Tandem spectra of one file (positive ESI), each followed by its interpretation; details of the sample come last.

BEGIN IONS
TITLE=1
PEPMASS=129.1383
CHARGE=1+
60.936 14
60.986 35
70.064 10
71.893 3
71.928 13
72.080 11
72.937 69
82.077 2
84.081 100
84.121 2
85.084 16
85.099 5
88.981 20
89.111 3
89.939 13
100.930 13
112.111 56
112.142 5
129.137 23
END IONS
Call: Ion formula C7H17N2+; adduct and structure open. May be an in-source fragment. Some main peaks are unassigned, so the spectrum may be mixed. RT 0.8 min.

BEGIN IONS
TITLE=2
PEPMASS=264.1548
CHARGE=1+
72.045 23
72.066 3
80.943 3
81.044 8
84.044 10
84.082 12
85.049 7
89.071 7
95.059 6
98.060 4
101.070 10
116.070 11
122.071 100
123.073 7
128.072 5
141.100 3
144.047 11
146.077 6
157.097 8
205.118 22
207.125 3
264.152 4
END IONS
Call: By mass alone: 116.070 C5H10NO2+, 101.070 C4H9N2O+, 89.071 C3H9N2O+, 84.044 C4H6NO+, 72.045 C3H6NO+. Tentative formulas, best first: C10H22N3O5+ (61% of fragment height). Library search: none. RT 1.3 min.

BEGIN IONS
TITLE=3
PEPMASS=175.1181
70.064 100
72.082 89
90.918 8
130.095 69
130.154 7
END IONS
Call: Tentatively Arginine, NC(N)=NCCCC(N)C(=O)O (C6H14N4O2, [M+H]+). Estimated probability 0.66. RT 1.1 min.
Chance of each structure for C6H14N4O2 [M+H]+: Arginine, NC(N)=NCCCC(N)C(=O)O 0.66 | none of these 0.34
Annotated peaks: m/z 70.064 C4H8N+ | m/z 72.082 C4H10N+

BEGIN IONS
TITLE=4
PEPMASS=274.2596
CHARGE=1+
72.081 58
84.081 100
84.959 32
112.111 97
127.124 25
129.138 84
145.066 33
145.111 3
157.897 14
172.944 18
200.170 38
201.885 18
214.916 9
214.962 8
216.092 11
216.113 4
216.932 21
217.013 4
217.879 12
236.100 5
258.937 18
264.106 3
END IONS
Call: Ion formula probably C13H32N5O+. RT 0.9 min.

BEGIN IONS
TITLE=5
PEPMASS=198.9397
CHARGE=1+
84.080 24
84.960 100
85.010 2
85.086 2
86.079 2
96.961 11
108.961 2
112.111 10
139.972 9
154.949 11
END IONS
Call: Reads as inorganic or metal-containing ion. Estimated probability 0.65. RT 0.9 min.

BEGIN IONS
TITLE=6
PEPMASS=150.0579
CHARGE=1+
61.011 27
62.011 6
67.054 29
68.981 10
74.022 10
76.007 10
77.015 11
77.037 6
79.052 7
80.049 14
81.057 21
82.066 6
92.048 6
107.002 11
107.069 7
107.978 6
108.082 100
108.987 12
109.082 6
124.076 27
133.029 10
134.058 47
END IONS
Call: Ion formula probably C5H12NO2S+. A better scan would help confirm this. Some main peaks are unassigned, so the spectrum may be mixed. RT 1.6 min.

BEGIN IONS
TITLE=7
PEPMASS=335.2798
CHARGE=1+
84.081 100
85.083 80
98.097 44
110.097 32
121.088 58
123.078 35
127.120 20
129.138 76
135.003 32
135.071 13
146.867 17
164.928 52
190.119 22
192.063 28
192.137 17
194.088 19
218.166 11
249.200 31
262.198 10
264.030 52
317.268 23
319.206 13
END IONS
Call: Precursor loses H2O to 317.268. By mass alone: 129.138 C7H17N2+, 84.081 C5H10N+. Possible markers: 84.081 (lysine or pipecolate immonium). No confident formula. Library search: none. RT 1.5 min.

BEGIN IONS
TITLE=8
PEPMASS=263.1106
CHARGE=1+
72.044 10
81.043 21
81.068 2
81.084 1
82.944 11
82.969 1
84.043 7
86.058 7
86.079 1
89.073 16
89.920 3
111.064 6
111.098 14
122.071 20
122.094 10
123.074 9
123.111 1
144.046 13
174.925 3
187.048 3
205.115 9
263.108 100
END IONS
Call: By mass alone: 122.071 C6H8N3+, 84.043 C4H6NO+, 72.044 C3H6NO+. Possible markers: 84.043 (glutamate or glutamine fragment). No confident formula. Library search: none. RT 1.5 min.

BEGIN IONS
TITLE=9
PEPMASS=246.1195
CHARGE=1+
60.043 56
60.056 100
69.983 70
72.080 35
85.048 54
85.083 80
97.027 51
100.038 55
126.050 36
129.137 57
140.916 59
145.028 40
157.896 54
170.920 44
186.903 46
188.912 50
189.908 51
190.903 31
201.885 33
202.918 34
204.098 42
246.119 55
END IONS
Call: Ion formula probably C8H16N5O4+. This ion alone may not settle the call. Some main peaks are unassigned, so the spectrum may be mixed. RT 0.9 min.

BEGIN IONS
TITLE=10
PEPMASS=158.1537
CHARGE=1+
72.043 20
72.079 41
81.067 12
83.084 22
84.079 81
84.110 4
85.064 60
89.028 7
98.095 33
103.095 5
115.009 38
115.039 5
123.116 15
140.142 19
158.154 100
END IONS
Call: Ion C9H20NO+, likely [M+H]+ of C9H19NO; structure open. RT 1.6 min.

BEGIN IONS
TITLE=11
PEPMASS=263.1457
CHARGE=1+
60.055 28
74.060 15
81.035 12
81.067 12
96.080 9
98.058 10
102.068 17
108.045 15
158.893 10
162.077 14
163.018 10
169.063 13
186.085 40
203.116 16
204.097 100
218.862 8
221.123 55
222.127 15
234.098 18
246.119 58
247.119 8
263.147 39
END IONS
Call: [M+H]+ of C8H18N6O4, probably Streptidine, NC(N)=NC1C(O)C(O)C(O)C(N=C(N)N)C1O. Estimated probability 0.71. RT 0.8 min.
Chance of each structure for C8H18N6O4 [M+H]+: Streptidine, NC(N)=NC1C(O)C(O)C(O)C(N=C(N)N)C1O 0.71 | none of these 0.29
Annotated peaks: m/z 74.060 C3H8NO+ | m/z 162.077 C7H8N5+ | m/z 204.097 C7H14N3O4+ from *C1C(O)C(O)C(O)C(N=C(N)N)C1O | m/z 221.123 C7H17N4O4+ (loss of CH2N2) | m/z 246.119 C8H16N5O4+ (loss of NH3) | m/z 263.147 precursor

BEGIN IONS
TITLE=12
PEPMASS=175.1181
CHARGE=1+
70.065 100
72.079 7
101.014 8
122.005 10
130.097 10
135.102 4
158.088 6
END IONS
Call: [M+H]+ of C6H14N4O2, probably Arginine, NC(N)=NCCCC(N)C(=O)O. Estimated probability 0.81. RT 1.6 min.
Chance of each structure for C6H14N4O2 [M+H]+: Arginine, NC(N)=NCCCC(N)C(=O)O 0.81 | none of these 0.19
Annotated peaks: m/z 70.065 C4H8N+ | m/z 130.097 C5H12N3O+ (loss of CH3NO)

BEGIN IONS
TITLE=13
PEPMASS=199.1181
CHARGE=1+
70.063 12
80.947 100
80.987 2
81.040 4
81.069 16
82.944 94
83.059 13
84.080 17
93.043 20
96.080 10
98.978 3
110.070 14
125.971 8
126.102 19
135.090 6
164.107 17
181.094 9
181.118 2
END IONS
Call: By mass alone: 126.102 C6H12N3+, 96.080 C6H10N+, 84.080 C5H10N+, 81.069 C6H9+. Possible markers: 84.080 (lysine or pipecolate immonium). No confident formula. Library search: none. RT 1.5 min.

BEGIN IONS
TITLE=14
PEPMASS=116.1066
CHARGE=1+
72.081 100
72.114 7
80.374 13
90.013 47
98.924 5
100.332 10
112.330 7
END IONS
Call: Ion formula C6H14NO+; adduct and structure open. Estimated probability 1.00. RT 1.7 min.
Annotated peaks: m/z 72.081 C4H10N+ (loss of C2H4O)

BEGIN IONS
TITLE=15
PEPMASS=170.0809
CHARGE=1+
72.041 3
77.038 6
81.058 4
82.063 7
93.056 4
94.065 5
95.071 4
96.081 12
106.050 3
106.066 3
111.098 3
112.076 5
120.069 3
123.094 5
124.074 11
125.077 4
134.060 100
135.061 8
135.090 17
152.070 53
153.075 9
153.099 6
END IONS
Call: Ion C8H12NO3+, likely [M+H]+ of C8H11NO3; structure open. A better scan would help confirm this. Estimated probability 0.93. RT 1.6 min.
Chance of each structure for C8H11NO3 [M+H]+: pyridoxine, Cc1ncc(CO)c(CO)c1O 0.44 | 5,6-bis(hydroxymethyl)-2-methylpyridin-3-ol, Cc1nc(CO)c(CO)cc1O 0.07 | 2,5-bis(hydroxymethyl)-4-methylpyridin-3-ol, Cc1c(CO)cnc(CO)c1O 0.04 | 3,5-bis(hydroxymethyl)-6-methyl-1H-pyridin-2-one, Cc1[nH]c(=O)c(CO)cc1CO 0.03 | [4,5-bis(hydroxymethyl)-3-pyridinyl]methanol, OCc1cncc(CO)c1CO 0.03 | none of these 0.39
Annotated peaks: m/z 77.038 C6H5+ (loss of C2H7NO3) | m/z 94.065 C6H8N+ (loss of C2H4O3) | m/z 96.081 C6H10N+ (loss of C2H2O3) | m/z 112.076 C6H10NO+ (loss of C2H2O2) | m/z 134.060 C8H8NO+ (loss of 2 H2O) | m/z 152.070 C8H10NO2+ (loss of H2O)

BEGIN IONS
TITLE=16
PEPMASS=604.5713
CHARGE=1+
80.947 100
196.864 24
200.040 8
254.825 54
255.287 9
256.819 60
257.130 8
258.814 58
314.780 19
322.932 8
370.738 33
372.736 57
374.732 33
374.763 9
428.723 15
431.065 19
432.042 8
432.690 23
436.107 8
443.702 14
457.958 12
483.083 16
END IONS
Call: Reads as inorganic or metal-containing ion. Estimated probability 0.65. RT 1.2 min.

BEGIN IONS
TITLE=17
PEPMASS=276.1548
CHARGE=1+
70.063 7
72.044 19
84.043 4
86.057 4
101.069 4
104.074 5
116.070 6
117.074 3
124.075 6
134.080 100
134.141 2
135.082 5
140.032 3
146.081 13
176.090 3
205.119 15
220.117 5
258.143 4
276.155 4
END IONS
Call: Tentative formulas, best first: C11H22N3O5+ (57% of fragment height). The first would be C11H21N3O5 as [M+H]+. If C11H22N3O5+: assigned ions: 220.117 C9H18NO5+, 205.119 C8H17N2O4+, 146.081 C6H12NO3+, 134.080 C5H12NO3+, 124.075 C7H10NO+, 116.070 C5H10NO2+, 72.044 C3H6NO+. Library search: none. RT 1.4 min.

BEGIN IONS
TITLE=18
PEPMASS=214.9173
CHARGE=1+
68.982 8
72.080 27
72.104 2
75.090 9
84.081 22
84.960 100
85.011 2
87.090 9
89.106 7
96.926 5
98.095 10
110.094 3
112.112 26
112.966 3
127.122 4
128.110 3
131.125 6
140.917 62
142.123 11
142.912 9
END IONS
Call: Precursor loses C2H2O3 to 140.917. No confident formula. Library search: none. RT 0.9 min.

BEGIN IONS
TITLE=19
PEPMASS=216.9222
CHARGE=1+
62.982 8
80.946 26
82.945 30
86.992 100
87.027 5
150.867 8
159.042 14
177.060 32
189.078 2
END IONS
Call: Probably not a sample metabolite as such: salt cluster ion, C2O2ClF3Na3+. A better scan would help confirm this. Estimated probability 0.95. RT 1.0 min.

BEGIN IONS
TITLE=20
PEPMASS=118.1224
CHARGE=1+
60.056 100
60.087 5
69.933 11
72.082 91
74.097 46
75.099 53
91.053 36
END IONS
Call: Ion formula C6H16NO+; adduct and structure open. RT 1.3 min.

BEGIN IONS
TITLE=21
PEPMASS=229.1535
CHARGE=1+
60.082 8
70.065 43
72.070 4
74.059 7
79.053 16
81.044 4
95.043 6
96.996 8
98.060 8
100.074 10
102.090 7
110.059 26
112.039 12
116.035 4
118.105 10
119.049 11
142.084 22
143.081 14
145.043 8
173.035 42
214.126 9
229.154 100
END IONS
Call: Ion formula C11H21N2O3+; adduct and structure open. A better scan would help confirm this. RT 1.7 min.

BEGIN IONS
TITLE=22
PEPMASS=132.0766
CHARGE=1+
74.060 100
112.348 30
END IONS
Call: Ion C4H10N3O2+, likely [M+H]+ of C4H9N3O2; structure open. Likely class: Carboxylic acids and derivatives. A better scan would help confirm this. Estimated probability 0.79. RT 1.3 min.
Chance of each structure for C4H9N3O2 [M+H]+: Creatine, CN(CC(=O)O)C(=N)N 0.35 | 2-carbamimidamidopropanoic acid, CC(NC(=N)N)C(=O)O 0.03 | none of these 0.62
Annotated peaks: m/z 74.060 C3H8NO+ (loss of CH2N2O)

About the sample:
Source: Homo sapiens
Acquired on: 6540 Q-TOF LC/MS
Preparation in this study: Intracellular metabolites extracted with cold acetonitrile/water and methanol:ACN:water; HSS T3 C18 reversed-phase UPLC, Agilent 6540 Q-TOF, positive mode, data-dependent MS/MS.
This injection: time: 16 h; material: MAIT cells (CD161+ TCR Va7.2+), intracellular extract; treatment: unstimulated control
Data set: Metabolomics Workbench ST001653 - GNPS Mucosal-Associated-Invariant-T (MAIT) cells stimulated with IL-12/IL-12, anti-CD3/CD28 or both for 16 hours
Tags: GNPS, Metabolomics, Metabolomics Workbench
